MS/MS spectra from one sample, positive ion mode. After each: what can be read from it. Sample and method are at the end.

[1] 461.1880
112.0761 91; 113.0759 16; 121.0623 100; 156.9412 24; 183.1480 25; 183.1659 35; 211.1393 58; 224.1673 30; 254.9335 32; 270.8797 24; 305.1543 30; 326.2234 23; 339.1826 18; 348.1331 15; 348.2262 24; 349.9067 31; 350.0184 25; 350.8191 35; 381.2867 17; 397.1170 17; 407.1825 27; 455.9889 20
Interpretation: No formula scored well. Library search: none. It comes off at 3.5 min.

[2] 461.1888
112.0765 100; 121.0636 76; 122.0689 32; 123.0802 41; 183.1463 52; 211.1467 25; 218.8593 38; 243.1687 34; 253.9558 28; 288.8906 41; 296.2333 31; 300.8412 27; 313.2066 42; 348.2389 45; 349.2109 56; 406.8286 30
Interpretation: No formula scored well. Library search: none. It comes off at 3.5 min.

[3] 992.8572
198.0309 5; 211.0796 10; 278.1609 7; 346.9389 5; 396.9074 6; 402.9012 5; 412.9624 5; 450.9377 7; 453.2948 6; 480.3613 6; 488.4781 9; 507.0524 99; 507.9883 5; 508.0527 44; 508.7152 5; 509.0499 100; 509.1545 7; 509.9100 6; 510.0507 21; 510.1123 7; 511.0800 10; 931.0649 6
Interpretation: Best ion formula, uncertain: C64H114NO6+. It comes off at 4.1 min.

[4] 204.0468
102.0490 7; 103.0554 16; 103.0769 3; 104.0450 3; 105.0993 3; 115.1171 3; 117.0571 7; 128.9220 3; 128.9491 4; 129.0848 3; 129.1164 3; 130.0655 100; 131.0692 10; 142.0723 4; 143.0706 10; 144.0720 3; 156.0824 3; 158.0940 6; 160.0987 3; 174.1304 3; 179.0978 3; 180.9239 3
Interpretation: Formula candidates: C11H10NOS+, score 0.67. Under C11H10NOS+: fragment formulas: 130.0655 C9H8N+, 103.0554 C8H7+. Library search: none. It comes off at 4.4 min.

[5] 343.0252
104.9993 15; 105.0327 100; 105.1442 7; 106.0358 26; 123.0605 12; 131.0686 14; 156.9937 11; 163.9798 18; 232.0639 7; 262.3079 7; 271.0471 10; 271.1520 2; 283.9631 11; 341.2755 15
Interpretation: Formula candidates: C12H12ClN4O4S+, score 0.08. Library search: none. It comes off at 4.4 min.

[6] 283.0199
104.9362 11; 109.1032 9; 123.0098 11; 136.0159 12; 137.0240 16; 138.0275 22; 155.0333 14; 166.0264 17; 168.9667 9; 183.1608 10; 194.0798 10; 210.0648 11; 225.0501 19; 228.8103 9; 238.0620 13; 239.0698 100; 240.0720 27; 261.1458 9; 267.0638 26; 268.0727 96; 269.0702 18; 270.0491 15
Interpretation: No formula scored well. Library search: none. It comes off at 4.9 min.

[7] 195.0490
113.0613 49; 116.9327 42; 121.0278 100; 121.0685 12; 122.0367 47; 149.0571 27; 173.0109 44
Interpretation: Formula candidates: C10H11O2S+, score 0.26. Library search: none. It comes off at 5.4 min.

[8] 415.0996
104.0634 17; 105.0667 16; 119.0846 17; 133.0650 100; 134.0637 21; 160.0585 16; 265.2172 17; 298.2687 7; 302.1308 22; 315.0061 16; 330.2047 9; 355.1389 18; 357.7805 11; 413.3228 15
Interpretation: Formula candidates: C20H17F2N4O2S+, score 0.81. The first would be C20H16F2N4O2S as [M+H]+. Under C20H17F2N4O2S+: fragments: 355.1389 C19H17F2N4O+, 119.0846 C9H11+, 105.0667 C3H9N2O2+. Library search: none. It comes off at 5.7 min.

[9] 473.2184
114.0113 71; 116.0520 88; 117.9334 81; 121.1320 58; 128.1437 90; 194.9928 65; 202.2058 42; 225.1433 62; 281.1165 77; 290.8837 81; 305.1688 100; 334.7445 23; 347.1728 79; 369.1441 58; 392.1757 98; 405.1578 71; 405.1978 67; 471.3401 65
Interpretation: Mass differences fit C5H8 to 405.1578. Fragments with one fitting formula: 128.1437 C8H18N+. No formula scored well. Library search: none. It comes off at 6.4 min.

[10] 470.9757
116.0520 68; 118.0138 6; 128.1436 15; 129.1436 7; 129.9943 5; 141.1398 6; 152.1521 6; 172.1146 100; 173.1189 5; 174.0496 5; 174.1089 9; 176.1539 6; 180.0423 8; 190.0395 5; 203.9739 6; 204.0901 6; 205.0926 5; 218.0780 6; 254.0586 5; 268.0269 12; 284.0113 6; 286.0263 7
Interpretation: Fragments with one fitting formula: 141.1398 C8H17N2+, 128.1436 C8H18N+. No formula scored well. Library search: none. It comes off at 7.8 min.

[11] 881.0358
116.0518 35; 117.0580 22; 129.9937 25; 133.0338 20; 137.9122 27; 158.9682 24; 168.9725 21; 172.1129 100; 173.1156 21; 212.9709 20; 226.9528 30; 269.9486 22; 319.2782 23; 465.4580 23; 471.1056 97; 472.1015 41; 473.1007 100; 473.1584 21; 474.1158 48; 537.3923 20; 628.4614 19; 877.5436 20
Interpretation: No formula scored well. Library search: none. It comes off at 7.9 min.

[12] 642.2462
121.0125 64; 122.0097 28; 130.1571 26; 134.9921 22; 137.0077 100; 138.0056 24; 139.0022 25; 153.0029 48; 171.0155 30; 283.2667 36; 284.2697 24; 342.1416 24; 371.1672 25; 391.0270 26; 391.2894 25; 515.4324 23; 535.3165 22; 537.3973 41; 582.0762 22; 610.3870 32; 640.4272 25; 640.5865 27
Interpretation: Formula candidates: C40H36NO7+, score 0.14. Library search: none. It comes off at 7.9 min.

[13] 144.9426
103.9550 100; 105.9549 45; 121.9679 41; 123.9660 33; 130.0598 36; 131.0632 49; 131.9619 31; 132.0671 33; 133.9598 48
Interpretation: Likely inorganic or metal-containing ion. It comes off at 8.0 min.

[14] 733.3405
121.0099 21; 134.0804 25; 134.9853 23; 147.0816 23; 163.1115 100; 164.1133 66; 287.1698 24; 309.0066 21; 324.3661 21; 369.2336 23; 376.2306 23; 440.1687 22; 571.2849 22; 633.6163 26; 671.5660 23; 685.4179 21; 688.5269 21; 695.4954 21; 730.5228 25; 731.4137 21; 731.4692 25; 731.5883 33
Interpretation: Mass differences fit C6H10O5 to 571.2849. Fragments with one fitting formula: 134.0804 C5H12NO3+. No formula scored well. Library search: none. It comes off at 8.2 min.

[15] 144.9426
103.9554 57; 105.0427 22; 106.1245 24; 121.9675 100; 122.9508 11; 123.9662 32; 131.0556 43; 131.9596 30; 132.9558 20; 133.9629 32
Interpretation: Likely inorganic or metal-containing ion. This scan alone may not settle the call. It comes off at 8.3 min.

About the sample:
Acquired on: maXis
Sample: run type: standard; method: Bruker maXis qTOF, positive ESI, C18 reversed phase LC-MS/MS; material: natural product library compound MLS001141366
Dataset: NIH Natural Products Library
